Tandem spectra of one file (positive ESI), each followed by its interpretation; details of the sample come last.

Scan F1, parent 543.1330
96.0581	1
161.0974	1
363.0680	1	C15H16NaO9+
381.0797	14	C15H18NaO10+
543.1327	100	C21H28NaO15+ (precursor)
Result: Best ion formula, uncertain: C21H28NaO15+. Confidence 0.52. Energy setting: 27.5.

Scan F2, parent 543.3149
85.0292	1	C4H5O2+
203.0526	4	C6H12NaO6+
331.0999	2	C12H20NaO9+
363.2507	11	C20H36NaO4+
381.2618	2	C20H38NaO5+
543.3143	100	C26H48NaO10+ (precursor)
Result: Ion C26H48NaO10+, likely [M+Na]+ of C26H48O10; structure open. Confidence 0.76. Energy setting: 27.5.

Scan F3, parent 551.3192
67.0551	2	C5H7+
71.0499	1	C4H7O+
79.0549	1	C6H7+
81.0706	2	C6H9+
133.1013	1	C10H13+
251.1257	3	C12H20NaO4+
267.1559	4	C13H24NaO4+
307.1530	1	C17H23O5+
323.1839	4	C16H28NaO5+
551.3191	100	C28H48NaO9+ (precursor)
Result: Best ion formula, uncertain: C28H48NaO9+. Confidence 0.51. Energy setting: 27.5.

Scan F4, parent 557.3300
203.0528	2	C6H12NaO6+
377.2663	28	C21H38NaO4+
378.2731	1
395.2810	2
557.3319	100	C27H50NaO10+ (precursor)
Result: Best ion formula, uncertain: C27H50NaO10+. Confidence 0.54. Energy setting: 27.5.

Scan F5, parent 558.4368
57.0708	19	C4H9+
67.0552	16	C5H7+
81.0342	37	C5H5O+
81.0705	17	C6H9+
83.0862	18	C6H11+
193.1224	31	C12H17O2+
211.1327	59	C12H19O3+
285.1698	43	C15H25O5+
313.2736	67	C19H37O3+
523.3990	100	C31H55O6+ loss of H2O + NH3
Result: Best ion formula, uncertain: C31H60NO7+. Energy setting: 27.5.

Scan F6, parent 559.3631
67.0551	77	C5H7+
79.0549	85	C6H7+
81.0706	87	C6H9+
91.0548	100	C7H7+
93.0704	86	C7H9+
105.0702	89	C8H9+
119.0858	66	C9H11+
227.1276	77	C12H19O4+
275.2005	68	C18H27O2+
541.3523	73	C33H49O6+ loss of H2O
Result: Best ion formula, uncertain: C33H51O7+. Confidence 0.81. Energy setting: 27.5.

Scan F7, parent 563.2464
85.0289	1	C4H5O2+
253.0861	1	C16H13O3+
291.1562	1	C15H24NaO4+
309.1677	1	C15H26NaO5+
341.1650	1
453.0061	1
453.2102	2	C21H34NaO9+
457.1812	1
563.2463	100	C27H40NaO11+ (precursor)
Result: Best ion formula, uncertain: C27H40NaO11+. Confidence 0.77. Energy setting: 27.5.

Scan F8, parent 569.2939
331.0993	1	C12H20NaO9+
407.2419	2
457.2033	2	C20H34NaO10+
471.2169	3
479.2628	1
487.2153	1	C21H36NaO11+ loss of C6H10
569.2938	100	C27H46NaO11+ (precursor)
Result: Ion C27H46NaO11+, likely [M+Na]+ of C27H46O11; structure open. Confidence 0.88. Energy setting: 27.5.

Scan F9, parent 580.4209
67.0551	74	C5H7+
79.0549	52	C6H7+
81.0706	67	C6H9+
93.0705	54	C7H9+
95.0861	67	C7H11+
163.1119	49	C11H15O+
227.1278	81	C12H19O4+
283.1541	87	C15H23O5+
337.2734	96	C21H37O3+
545.3834	100	C33H53O6+ loss of H2O + NH3
Result: Best ion formula, uncertain: C33H58NO7+. Energy setting: 27.5.

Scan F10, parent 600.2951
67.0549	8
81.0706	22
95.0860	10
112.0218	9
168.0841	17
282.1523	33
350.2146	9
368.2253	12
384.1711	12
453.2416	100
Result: Small ions: 95.0860 C7H11+. Ranked ion formulas (unconfirmed): C28H46N3O9S+ 0.11. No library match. Energy setting: 27.5.

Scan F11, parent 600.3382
67.0551	53	C5H7+
79.0550	40	C6H7+
81.0342	67	C5H5O+
81.0706	72	C6H9+
91.0548	44	C7H7+
93.0704	41	C7H9+
105.0704	36	C8H9+
275.2006	70	C18H27O2+
339.1803	100	C18H27O6+
459.2741	36	C27H39O6+
Result: Ion C30H50NO11+, likely [M+NH4]+ of C30H46O11; structure open. Confidence 0.80. Energy setting: 27.5.

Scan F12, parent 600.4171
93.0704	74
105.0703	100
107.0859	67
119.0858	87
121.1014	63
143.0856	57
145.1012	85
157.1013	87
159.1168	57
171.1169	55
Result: Small ions: 171.1169 C13H15+, 159.1168 C12H15+, 157.1013 C12H13+, 145.1012 C11H13+, 143.0856 C11H11+, 121.1014 C9H13+, 119.0858 C9H11+, 107.0859 C8H11+, 105.0703 C8H9+, 93.0704 C7H9+. Ranked ion formulas (unconfirmed): C36H59NO4P+ 0.09. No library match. Energy setting: 27.5.

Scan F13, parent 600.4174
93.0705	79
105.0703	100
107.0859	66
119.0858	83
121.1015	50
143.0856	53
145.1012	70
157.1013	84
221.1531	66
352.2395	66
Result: Small ions: 157.1013 C12H13+, 145.1012 C11H13+, 143.0856 C11H11+, 121.1015 C9H13+, 119.0858 C9H11+, 107.0859 C8H11+, 105.0703 C8H9+, 93.0705 C7H9+. Ranked ion formulas (unconfirmed): C36H59NO4P+ 0.14. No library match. Energy setting: 27.5.

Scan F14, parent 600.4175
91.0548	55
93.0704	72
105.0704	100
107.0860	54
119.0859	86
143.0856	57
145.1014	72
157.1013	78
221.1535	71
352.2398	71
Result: Small ions: 157.1013 C12H13+, 145.1014 C11H13+, 143.0856 C11H11+, 119.0859 C9H11+, 107.0860 C8H11+, 105.0704 C8H9+, 93.0704 C7H9+, 91.0548 C7H7+. Possible markers: 91.0548 (benzyl or tropylium). Ranked ion formulas (unconfirmed): C36H59NO4P+ 0.11. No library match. Energy setting: 27.5.

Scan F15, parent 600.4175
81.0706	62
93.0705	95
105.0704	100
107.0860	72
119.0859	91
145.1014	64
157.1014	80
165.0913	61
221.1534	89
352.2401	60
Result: Small ions: 165.0913 C10H13O2+, 157.1014 C12H13+, 145.1014 C11H13+, 119.0859 C9H11+, 107.0860 C8H11+, 105.0704 C8H9+. No formula scored well. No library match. Energy setting: 27.5.

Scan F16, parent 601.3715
67.0550	3	C5H7+
79.0549	3	C6H7+
81.0705	2	C6H9+
91.0548	2	C7H7+
93.0705	2	C7H9+
251.1260	2	C12H20NaO4+
307.1519	2	C15H24NaO5+
317.2072	3
373.2352	3	C21H34NaO4+
601.3712	100	C33H54NaO8+ (precursor)
Result: Ion formula C33H54NaO8+; adduct and structure open. Confidence 0.96. Energy setting: 27.5.

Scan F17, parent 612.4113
67.0551	88	C5H7+
79.0550	73	C6H7+
81.0342	71	C5H5O+
81.0706	100	C6H9+
91.0547	77	C7H7+
93.0705	67	C7H9+
105.0704	59	C8H9+
211.1329	85	C12H19O3+
285.1700	67	C15H25O5+
479.3001	70	C27H43O7+
Result: Best ion formula, uncertain: C33H58NO9+. Confidence 0.63. Energy setting: 27.5.

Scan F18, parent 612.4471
67.0551	54	C5H7+
79.0549	47	C6H7+
81.0342	75	C5H5O+
81.0705	64	C6H9+
93.0704	51	C7H9+
95.0861	45	C7H11+
105.0704	35	C8H9+
267.1590	100	C15H23O4+
335.2578	73	C21H35O3+
527.3737	52	C33H51O5+ loss of CH11NO3
Result: Ion C34H62NO8+, likely [M+NH4]+ of C34H58O8; structure open. Confidence 0.81. Energy setting: 27.5.

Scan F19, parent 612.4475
67.0550	83	C5H7+
79.0550	56	C6H7+
81.0705	100	C6H9+
91.0547	58	C7H7+
93.0704	64	C7H9+
179.1432	63	C12H19O+
277.2161	60	C18H29O2+
519.3688	54	C31H51O6+ loss of C3H11NO2
545.3845	75	C33H53O6+ loss of CH9NO2
577.4102	74	C34H57O7+ loss of H2O + NH3
Result: Ion C34H62NO8+, likely [M+NH4]+ of C34H58O8; structure open. Confidence 0.87. Energy setting: 27.5.

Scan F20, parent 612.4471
67.0551	75	C5H7+
79.0549	62	C6H7+
81.0341	100	C5H5O+
81.0705	75	C6H9+
91.0546	43	C7H7+
93.0704	64	C7H9+
95.0860	57	C7H11+
267.1589	86	C15H23O4+
335.2576	71	C21H35O3+
527.3739	45	C33H51O5+ loss of CH11NO3
Result: Ion C34H62NO8+, likely [M+NH4]+ of C34H58O8; structure open. Confidence 0.81. Energy setting: 27.5.

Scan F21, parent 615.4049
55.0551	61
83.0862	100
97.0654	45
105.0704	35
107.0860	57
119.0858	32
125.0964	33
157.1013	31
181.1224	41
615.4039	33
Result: Small ions: 157.1013 C12H13+, 125.0964 C8H13O+, 119.0858 C9H11+, 107.0860 C8H11+, 105.0704 C8H9+, 97.0654 C6H9O+. No formula scored well. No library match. Energy setting: 27.5.

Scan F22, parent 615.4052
55.0551	61	C4H7+
83.0862	100	C6H11+
95.0862	34	C7H11+
97.0653	46	C6H9O+
105.0702	36	C8H9+
107.0860	46	C8H11+
119.0858	31	C9H11+
139.1117	28	C9H15O+
157.1011	35	C12H13+
181.1231	38	C11H17O2+
Result: Best ion formula, uncertain: C40H55O5+. Confidence 0.63. Energy setting: 27.5.

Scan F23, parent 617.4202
55.0551	43	C4H7+
83.0862	53	C6H11+
93.0705	34	C7H9+
105.0703	36	C8H9+
107.0860	37	C8H11+
119.0859	36	C9H11+
145.1012	30	C11H13+
165.0910	41	C10H13O2+
221.1535	100	C14H21O2+
617.4189	39	C40H57O5+ (precursor)
Result: Ion C40H57O5+, likely [M+H]+ of C40H56O5; structure open. Confidence 0.85. Energy setting: 27.5.

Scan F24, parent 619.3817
55.0551	2	C4H7+
67.0551	3	C5H7+
79.0549	2	C6H7+
81.0707	3	C6H9+
91.0549	2	C7H7+
95.0862	2	C7H11+
283.0189	7
335.2190	5	C18H32NaO4+
391.2446	2	C21H36NaO5+
619.3820	100	C33H56NaO9+ (precursor)
Result: Ion C33H56NaO9+, likely [M+Na]+ of C33H56O9; structure open. Confidence 0.76. Energy setting: 27.5.

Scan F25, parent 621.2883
70.0585	1
121.0284	1	C7H5O2+
123.0443	2	C7H7O2+
137.0600	1	C8H9O2+
153.0188	1	C7H5O4+
191.0338	1	C10H7O4+
251.1262	1	C12H20NaO4+
367.2105	3
511.2519	2	C24H40NaO10+
621.2879	100	C30H46NaO12+ (precursor)
Result: Best ion formula, uncertain: C30H46NaO12+. Confidence 0.70. Energy setting: 27.5.

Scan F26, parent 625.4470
55.0552	27	C4H7+
67.0551	47	C5H7+
79.0551	32	C6H7+
81.0706	49	C6H9+
91.0549	34	C7H7+
93.0705	33	C7H9+
95.0861	34	C7H11+
105.0704	31	C8H9+
607.4363	46	C39H59O5+ loss of H2O
625.4462	100	C39H61O6+ (precursor)
Result: Best ion formula, uncertain: C39H61O6+. Confidence 0.81. Energy setting: 27.5.

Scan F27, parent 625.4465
67.0551	62	C5H7+
69.0707	46	C5H9+
79.0549	48	C6H7+
81.0705	63	C6H9+
91.0548	56	C7H7+
93.0704	43	C7H9+
95.0860	45	C7H11+
105.0703	52	C8H9+
607.4351	53	C39H59O5+ loss of H2O
625.4454	100	C39H61O6+ (precursor)
Result: Best ion formula, uncertain: C39H61O6+. Confidence 0.81. Energy setting: 27.5.

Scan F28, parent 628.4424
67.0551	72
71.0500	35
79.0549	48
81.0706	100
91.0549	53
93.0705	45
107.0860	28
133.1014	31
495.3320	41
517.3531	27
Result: Small ions: 133.1014 C10H13+, 107.0860 C8H11+, 93.0705 C7H9+. No formula scored well. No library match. Energy setting: 27.5.

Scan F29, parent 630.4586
55.0552	32	C4H7+
67.0551	76	C5H7+
71.0500	32	C4H7O+
79.0550	45	C6H7+
81.0706	100	C6H9+
91.0549	45	C7H7+
93.0705	59	C7H9+
105.0706	32	C8H9+
519.3677	36	C31H51O6+
545.3795	32
Result: Best ion formula, uncertain: C34H64NO9+. Confidence 0.63. Energy setting: 27.5.

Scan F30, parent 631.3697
67.0551	46	C5H7+
69.0707	48	C5H9+
81.0343	32	C5H5O+
81.0706	100	C6H9+
93.0706	44	C7H9+
95.0862	75	C7H11+
107.0860	55	C8H11+
109.1017	42	C8H13+
121.1017	45	C9H13+
123.1172	47	C9H15+
Result: Best ion formula, uncertain: C32H55O12+. Confidence 0.76. Energy setting: 27.5.

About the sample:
Source given for the study: Bergenia purpurascens
Acquired on: Q Exactive
Dataset: Reference metabolome of Bergenia purpurascens, several tissues, redundant spectra removed
